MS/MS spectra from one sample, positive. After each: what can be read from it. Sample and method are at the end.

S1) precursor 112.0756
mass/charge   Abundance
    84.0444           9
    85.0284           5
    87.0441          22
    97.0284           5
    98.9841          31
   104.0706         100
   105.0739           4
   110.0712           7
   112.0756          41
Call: Ion formula C6H10NO+; adduct and structure open. Another ion of the same compound would help confirm this. Much of the strong signal is not assigned to this ion.

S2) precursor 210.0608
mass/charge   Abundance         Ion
   129.0182         100 C5H5O4+ (loss of CH7NO3)
   147.0289          68 C5H7O5+ (loss of CH5NO2)
   157.0132          55 C6H5O5+ (loss of 2 H2O + NH3)
   175.0238          36 C6H7O6+ (loss of H2O + NH3)
Call: Tentatively Citric acid, O=C(O)CC(O)(CC(=O)O)C(=O)O (C6H8O7, [M+NH4]+). (p = 0.52).
Possible structures for C6H8O7 [M+NH4]+ (probability): Citric acid, O=C(O)CC(O)(CC(=O)O)C(=O)O (52%); 2-(dioxiran-3-ylmethyl)-2-hydroxybutanedioic acid, O=C(O)CC(O)(CC1OO1)C(=O)O (13%); 1-hydroxypropane-1,1,3-tricarboxylic acid, O=C(O)CCC(O)(C(=O)O)C(=O)O (5%); Isocitric acid, O=C(O)CC(C(=O)O)C(O)C(=O)O (4%); 2-(formyloxymethyl)-2-hydroxybutanedioic acid, O=COCC(O)(CC(=O)O)C(=O)O (4%); other (22%)

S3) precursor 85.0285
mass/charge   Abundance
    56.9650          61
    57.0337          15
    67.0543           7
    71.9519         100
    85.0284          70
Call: Tentative composition C4H5O2+. May be an in-source fragment.

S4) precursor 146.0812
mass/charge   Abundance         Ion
    84.0808          21 C5H10N+ (loss of CH2O3)
    87.0442          16 C4H7O2+ (loss of C2H5NO)
   110.0601          25 C6H8NO+ (loss of 2 H2O)
   128.0706         100 C6H10NO2+ (loss of H2O)
Call: Likely formula C6H11NO3 ([M+H]+, ion C6H12NO3+). (p = 0.82).

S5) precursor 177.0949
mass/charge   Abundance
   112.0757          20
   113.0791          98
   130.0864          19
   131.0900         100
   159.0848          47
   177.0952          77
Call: Ion formula C7H14NO4+; adduct and structure open. The selected precursor is its M+1 isotope peak.

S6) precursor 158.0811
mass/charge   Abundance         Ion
    84.0444          23 C4H6NO+ (loss of C3H6O2)
   112.0757          81 C6H10NO+ (loss of CH2O2)
   158.0812         100 precursor
Call: Likely formula C7H11NO3 ([M+H]+, ion C7H12NO3+). This scan alone may not settle the call. (p = 0.91).
Possible structures for C7H13NO4 [M+H-H2O]+ (probability): 2-aminoheptanedioic acid, NC(CCCCC(=O)O)C(=O)O (10%); other (90%)

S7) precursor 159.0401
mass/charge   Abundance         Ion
    61.0398          12
    70.0288          20 C3H4NO+ (loss of C2H3NO3)
    70.0652          33
    71.0128          15 C3H3O2+ (loss of C2H4N2O2)
    74.0237          80 C2H4NO2+ (loss of C3H3NO2)
    87.0554          38 C3H7N2O+ (loss of C2O3)
    88.0394         100 C3H6NO2+ (loss of C2HNO2)
    99.0077          14 C4H3O3+ (loss of CH4N2O)
   112.0757          15
   113.0346          67 C4H5N2O2+ (loss of CH2O2)
   113.0710          25
   113.0792          78
   116.0343          12 C4H6NO3+ (loss of HNCO)
   159.0403          29 precursor
Call: [M+H]+ of C5H6N2O4; a weak lead is Dihydroorotic acid, O=C(O)C1CC(O)=NC(O)=N1 or something close to it. Class: Carboxylic acids and derivatives. (p = 0.58).
Possible structures for C5H6N2O4 [M+H]+ (probability): Dihydroorotic acid, O=C(O)C1CC(O)=NC(O)=N1 (43%); other (57%)

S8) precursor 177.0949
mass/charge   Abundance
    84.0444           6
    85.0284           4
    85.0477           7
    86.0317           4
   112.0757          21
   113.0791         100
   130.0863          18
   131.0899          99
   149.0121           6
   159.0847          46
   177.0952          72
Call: Ion formula C7H14NO4+; adduct and structure open. The selected precursor is its M+1 isotope peak.
